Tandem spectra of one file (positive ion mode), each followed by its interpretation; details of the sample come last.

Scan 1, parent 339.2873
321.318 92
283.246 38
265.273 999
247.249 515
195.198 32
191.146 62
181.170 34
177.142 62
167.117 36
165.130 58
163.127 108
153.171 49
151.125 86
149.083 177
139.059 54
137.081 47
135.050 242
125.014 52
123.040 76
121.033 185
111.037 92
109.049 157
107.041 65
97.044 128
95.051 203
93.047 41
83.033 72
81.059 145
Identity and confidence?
Ion formula probably C21H39O3+. A better scan would help confirm this. Much of the strong signal is not assigned to this ion. It comes off at 61.4 min.

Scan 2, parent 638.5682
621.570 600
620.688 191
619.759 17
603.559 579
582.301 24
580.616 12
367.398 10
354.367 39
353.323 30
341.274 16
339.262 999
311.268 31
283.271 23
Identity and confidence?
Ion formula C39H76NO5+; adduct and structure open. A better scan would help confirm this. Much of the strong signal is not assigned to this ion. It comes off at 61.5 min.

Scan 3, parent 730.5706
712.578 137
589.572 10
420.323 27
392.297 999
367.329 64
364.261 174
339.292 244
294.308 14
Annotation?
Ion formula C41H81NO7P+; adduct and structure open. A better scan would help confirm this. It comes off at 61.1 min.

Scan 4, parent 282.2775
282.279 999 precursor
265.252 313 C18H33O+ loss of NH3
247.242 340 C18H31+ loss of H2O + NH3
198.185 33 C12H24NO+ loss of C6H12
191.179 37
184.169 34 C11H22NO+ loss of C7H14
177.164 49
170.154 43 C10H20NO+
163.148 68
156.138 45 C9H18NO+
153.127 39 C10H17O+
149.132 103 C11H17+
142.123 63 C8H16NO+
139.112 46 C9H15O+
137.132 32 C10H17+
135.117 110 C10H15+
128.107 82 C7H14NO+
125.096 47 C8H13O+
123.117 46 C9H15+
121.101 67 C9H13+
114.091 99 C6H12NO+
111.117 93 C8H15+
111.080 48 C7H11O+
109.101 71 C8H13+
100.075 53 C5H10NO+
97.101 122 C7H13+
97.064 34 C6H9O+
95.085 78 C7H11+
What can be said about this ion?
A weak lead: FA 18:1 amide, C18H35NO, [M+H]+. Confidence 0.61. It comes off at 61.1 min.

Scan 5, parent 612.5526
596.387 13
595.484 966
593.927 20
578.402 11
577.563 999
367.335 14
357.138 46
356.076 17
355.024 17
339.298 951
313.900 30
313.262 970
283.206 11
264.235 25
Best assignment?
Ion formula probably C37H74NO5+. Much of the strong signal is not assigned to this ion. It comes off at 61.2 min.

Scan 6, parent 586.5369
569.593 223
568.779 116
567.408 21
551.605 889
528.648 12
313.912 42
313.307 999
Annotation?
Ion formula probably C35H72NO5+. It comes off at 61.0 min.

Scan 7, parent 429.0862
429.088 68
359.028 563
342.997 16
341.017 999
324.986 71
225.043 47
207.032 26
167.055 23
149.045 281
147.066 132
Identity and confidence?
Reads as siloxane background ion. Confidence 0.95. It comes off at 61.4 min.

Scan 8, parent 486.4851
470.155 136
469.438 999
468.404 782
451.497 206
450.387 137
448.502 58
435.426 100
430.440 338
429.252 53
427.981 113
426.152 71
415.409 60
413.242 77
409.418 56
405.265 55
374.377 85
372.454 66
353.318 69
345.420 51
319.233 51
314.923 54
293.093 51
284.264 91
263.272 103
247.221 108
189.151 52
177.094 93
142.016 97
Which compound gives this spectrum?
Ion formula probably C30H64NO3+. It comes off at 61.3 min.

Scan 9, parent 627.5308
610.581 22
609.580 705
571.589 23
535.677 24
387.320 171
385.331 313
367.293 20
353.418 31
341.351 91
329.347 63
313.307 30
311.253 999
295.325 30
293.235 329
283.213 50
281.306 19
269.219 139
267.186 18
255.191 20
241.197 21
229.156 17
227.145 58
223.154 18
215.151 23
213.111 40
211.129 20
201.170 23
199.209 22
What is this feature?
Ion formula probably C41H71O4+. Much of the strong signal is not assigned to this ion. It comes off at 61.2 min.

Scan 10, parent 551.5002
551.501 150 precursor
496.267 14
495.265 52
440.206 19
439.202 85
384.143 12
383.140 63
327.078 20
240.240 11
239.237 110 C16H31O+
221.226 35
179.179 15
165.163 36
151.148 41 C11H19+
137.132 122 C10H17+
125.132 22
124.120 19
123.117 317 C9H15+
111.116 69 C8H15+
110.104 36
109.101 672 C8H13+
99.080 15
98.104 11
97.101 238 C7H13+
96.088 51
95.085 999 C7H11+
93.069 18
Annotation?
Ion formula C35H67O4+; adduct and structure open. Confidence 1.00. It comes off at 61.0 min.

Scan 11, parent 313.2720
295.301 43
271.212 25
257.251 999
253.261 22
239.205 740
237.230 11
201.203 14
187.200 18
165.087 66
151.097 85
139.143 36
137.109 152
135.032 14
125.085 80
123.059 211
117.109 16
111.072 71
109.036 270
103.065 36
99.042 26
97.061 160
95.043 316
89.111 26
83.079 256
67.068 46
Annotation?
Ion formula probably C19H37O3+. A better scan would help confirm this. Much of the strong signal is not assigned to this ion. It comes off at 61.0 min.

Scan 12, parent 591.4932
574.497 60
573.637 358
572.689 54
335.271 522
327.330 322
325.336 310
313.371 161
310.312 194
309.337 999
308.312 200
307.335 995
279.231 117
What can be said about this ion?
Ion formula C35H68NaO5+; adduct and structure open. A better scan would help confirm this. It comes off at 61.1 min.

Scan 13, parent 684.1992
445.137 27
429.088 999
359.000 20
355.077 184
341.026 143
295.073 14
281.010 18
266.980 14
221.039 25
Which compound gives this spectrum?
Reads as siloxane background ion. A better scan would help confirm this. Confidence 0.93. It comes off at 61.3 min.

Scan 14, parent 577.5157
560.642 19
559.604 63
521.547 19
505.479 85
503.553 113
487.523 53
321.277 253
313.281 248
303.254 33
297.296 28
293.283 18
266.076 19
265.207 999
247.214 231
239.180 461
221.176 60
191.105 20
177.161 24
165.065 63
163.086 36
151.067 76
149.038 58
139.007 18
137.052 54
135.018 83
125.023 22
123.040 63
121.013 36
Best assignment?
Ion formula probably C37H69O4+. It comes off at 61.2 min.

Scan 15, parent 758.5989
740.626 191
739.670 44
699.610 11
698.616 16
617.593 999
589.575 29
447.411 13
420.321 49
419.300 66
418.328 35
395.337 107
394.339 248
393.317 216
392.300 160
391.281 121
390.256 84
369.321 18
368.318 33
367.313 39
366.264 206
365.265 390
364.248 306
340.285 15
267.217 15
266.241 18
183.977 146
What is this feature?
Ion formula probably C43H85NO7P+. A better scan would help confirm this. It comes off at 61.2 min.

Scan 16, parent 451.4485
451.451 999 precursor
398.407 136
397.404 603 C26H53O2+ loss of C4H6
379.393 29 C26H51O+ loss of C4H8O
377.378 30 C26H49O+ loss of C4H10O
361.383 20
271.263 18
209.190 18
195.174 19
181.159 22
177.164 21
167.143 30 C11H19O+
163.148 28 C12H19+
153.127 36 C10H17O+
151.148 23
149.133 33 C11H17+
139.112 39 C9H15O+
137.132 40 C10H17+
135.117 35 C10H15+
125.132 28 C9H17+
125.096 27 C8H13O+
123.117 72 C9H15+
121.101 21
111.117 63 C8H15+
109.101 105 C8H13+
103.075 27 C5H11O2+
97.101 100 C7H13+
95.085 126 C7H11+
Best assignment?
Ion formula probably C30H59O2+. This ion alone may not settle the call. Confidence 0.56. It comes off at 61.2 min.

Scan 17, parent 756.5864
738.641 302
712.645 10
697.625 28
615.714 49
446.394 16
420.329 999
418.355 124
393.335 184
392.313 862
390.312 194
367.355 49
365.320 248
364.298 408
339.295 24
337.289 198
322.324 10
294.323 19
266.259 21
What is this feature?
Ion formula probably C43H83NO7P+. A better scan would help confirm this. It comes off at 61.5 min.

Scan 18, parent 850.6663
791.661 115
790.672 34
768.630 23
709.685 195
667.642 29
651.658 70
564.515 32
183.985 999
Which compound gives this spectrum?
Ion formula probably C50H93NO7P+. A better scan would help confirm this. It comes off at 61.4 min.

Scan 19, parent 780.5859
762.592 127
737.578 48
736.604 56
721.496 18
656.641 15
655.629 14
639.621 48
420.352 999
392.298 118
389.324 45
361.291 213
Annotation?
Ion formula C45H83NO7P+; adduct and structure open. Likely class: Glycerophospholipids. A better scan would help confirm this. Confidence 0.98. It comes off at 61.5 min.

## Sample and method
Sample origin: Homo sapiens
MS platform: LTQ Orbitrap Velos
Preparation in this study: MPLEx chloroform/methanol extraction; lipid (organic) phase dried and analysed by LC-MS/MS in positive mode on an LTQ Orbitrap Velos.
Treatment: MERS-CoV delta35 mutant infection
Method: lipidomics, positive mode
Material: Calu-3 2B4 cells
Time: 3 hours
Project: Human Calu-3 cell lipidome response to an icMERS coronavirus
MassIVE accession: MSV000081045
